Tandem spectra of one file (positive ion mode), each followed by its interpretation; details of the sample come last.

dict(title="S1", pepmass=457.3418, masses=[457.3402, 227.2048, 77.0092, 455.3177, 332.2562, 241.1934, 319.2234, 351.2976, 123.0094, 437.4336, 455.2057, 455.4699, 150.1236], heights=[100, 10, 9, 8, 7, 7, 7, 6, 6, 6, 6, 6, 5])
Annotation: Best ion formula, uncertain: C28H45N2O3+. This scan alone may not settle the call. Elutes at 9.9 min.

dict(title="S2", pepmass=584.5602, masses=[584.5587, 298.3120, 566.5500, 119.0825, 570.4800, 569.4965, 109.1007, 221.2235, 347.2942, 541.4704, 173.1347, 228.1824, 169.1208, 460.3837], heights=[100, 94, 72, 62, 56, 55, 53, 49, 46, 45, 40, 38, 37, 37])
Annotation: Best ion formula, uncertain: C36H74NO4+. Some main peaks are unassigned, so the spectrum may be mixed. Elutes at 9.9 min.

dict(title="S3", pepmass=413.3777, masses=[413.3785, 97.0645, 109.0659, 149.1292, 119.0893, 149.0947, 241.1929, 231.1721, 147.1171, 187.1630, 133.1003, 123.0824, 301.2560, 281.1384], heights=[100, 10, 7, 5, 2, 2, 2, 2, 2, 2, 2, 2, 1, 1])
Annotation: Ion formula C29H49O+; adduct and structure open. Elutes at 9.9 min.

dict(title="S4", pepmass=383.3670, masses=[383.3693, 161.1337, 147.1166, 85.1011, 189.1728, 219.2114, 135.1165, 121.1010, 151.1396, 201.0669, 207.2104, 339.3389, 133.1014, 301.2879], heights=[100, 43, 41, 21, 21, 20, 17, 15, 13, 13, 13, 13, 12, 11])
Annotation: Best ion formula, uncertain: C28H47+. Class: Steroids and steroid derivatives. (p = 0.86). Elutes at 9.9 min.
Fragment ions: 85.1011 = C6H13+; 121.1010 = C9H13+; 133.1014 = C10H13+; 135.1165 = C10H15+; 147.1166 = C11H15+; 207.2104 = C15H27+ loss of C13H20; 219.2114 = C16H27+ loss of C12H20; 301.2879 = C22H37+ loss of C6H10; 383.3693 = precursor
Candidates, with the chance of each: Campesterol, CC(C)C(C)CCC(C)C1CCC2C3CC=C4CC(O)CCC4(C)C3CCC12C as [M+H-H2O]+ 0.25; CC(C)CC=CCC(C)C1CCC2C3CC=C4CCCCC4(C)C3CCC12C as [M+H]+ 0.11; CC1=CC2=CCC3C(CCC4(C)C(C(C)CCCC(C)C)CCC34)C2(C)CC1 as [M+H]+ 0.10; C=C(CCC(C)C1CCC2C3CCC4=CCCCC4(C)C3CCC12C)C(C)C as [M+H]+ 0.06; other 0.48

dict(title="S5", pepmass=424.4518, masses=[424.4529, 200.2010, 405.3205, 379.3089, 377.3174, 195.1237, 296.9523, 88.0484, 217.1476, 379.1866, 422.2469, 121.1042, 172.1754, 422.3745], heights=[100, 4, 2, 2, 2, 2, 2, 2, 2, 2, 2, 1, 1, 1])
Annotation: Best ion formula, uncertain: C28H58NO+. Elutes at 10.0 min.

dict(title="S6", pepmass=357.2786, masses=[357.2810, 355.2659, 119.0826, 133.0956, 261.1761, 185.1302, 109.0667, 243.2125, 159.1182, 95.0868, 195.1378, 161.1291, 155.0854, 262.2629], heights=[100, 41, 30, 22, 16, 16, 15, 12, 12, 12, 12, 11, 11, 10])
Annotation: Small ions: 155.0854 C12H11+. No formula scored well. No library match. Elutes at 10.0 min.

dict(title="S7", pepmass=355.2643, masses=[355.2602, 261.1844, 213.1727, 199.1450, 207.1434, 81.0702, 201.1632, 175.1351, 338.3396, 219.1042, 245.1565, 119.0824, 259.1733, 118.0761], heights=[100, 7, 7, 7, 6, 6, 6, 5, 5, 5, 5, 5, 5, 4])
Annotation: Ion formula C24H35O2+; adduct and structure open. This scan alone may not settle the call. Elutes at 10.0 min.

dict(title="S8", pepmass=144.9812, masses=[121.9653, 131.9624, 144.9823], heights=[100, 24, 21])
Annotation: Reads as inorganic or metal-containing ion. (p = 0.80). Elutes at 10.1 min.

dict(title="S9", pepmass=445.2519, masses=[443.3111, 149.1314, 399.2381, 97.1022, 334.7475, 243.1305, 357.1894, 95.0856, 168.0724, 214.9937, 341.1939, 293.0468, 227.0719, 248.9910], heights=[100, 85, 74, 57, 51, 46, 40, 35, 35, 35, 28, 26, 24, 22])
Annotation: Small ions: 149.1314 C11H17+, 95.0856 C7H11+. No formula scored well. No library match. Elutes at 10.1 min.

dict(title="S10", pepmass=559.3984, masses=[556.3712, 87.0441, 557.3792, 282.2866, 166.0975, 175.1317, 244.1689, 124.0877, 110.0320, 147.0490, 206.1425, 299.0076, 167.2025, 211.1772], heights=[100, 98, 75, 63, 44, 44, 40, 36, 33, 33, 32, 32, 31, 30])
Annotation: Small ions: 87.0441 C4H7O2+. No formula scored well. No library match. Elutes at 10.2 min.

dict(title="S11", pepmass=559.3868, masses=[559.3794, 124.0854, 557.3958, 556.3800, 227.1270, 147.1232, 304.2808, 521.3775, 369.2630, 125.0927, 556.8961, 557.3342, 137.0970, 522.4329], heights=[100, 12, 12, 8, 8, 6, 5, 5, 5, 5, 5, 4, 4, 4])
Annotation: Small ions: 147.1232 C5H15N4O+. No formula scored well. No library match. Elutes at 10.2 min.

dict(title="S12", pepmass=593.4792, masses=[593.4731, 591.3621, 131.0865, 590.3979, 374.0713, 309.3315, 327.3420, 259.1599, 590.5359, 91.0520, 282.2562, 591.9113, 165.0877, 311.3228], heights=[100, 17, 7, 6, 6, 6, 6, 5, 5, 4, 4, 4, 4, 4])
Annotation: Best ion formula, uncertain: C36H65O6+. This scan alone may not settle the call. Elutes at 10.3 min.

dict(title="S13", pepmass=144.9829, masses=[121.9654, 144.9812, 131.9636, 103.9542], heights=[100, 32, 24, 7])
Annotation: Reads as inorganic or metal-containing ion. (p = 0.80). Elutes at 10.4 min.

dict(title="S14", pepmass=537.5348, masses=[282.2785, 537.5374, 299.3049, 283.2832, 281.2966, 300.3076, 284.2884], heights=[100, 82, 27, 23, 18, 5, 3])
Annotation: Ion C34H69N2O2+, likely [M+H]+ of C34H68N2O2; structure open. This scan alone may not settle the call. (p = 0.93). Elutes at 10.5 min.
Fragment ions: 282.2785 = C18H36NO+; 299.3049 = C18H39N2O+; 537.5374 = precursor
Candidates for C34H68N2O2 [M+H]+, with the chance of each: N-[2-(hexadecanoylamino)ethyl]hexadecanamide, CCCCCCCCCCCCCCCC(=O)NCCNC(=O)CCCCCCCCCCCCCCC 0.45; other 0.55

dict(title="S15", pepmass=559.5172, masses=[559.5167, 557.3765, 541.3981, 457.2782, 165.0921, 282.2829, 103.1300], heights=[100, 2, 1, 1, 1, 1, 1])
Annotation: Best ion formula, uncertain: C34H68N2NaO2+. This ion alone may not settle the call. Elutes at 10.5 min.

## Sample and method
Organism: Homo sapiens
Mass spectrometer: maXis
Study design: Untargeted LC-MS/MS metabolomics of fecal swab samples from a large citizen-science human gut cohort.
Clinical group: healthy
Material: feces
Extract: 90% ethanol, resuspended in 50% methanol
Title: AmericanGut3K dataset
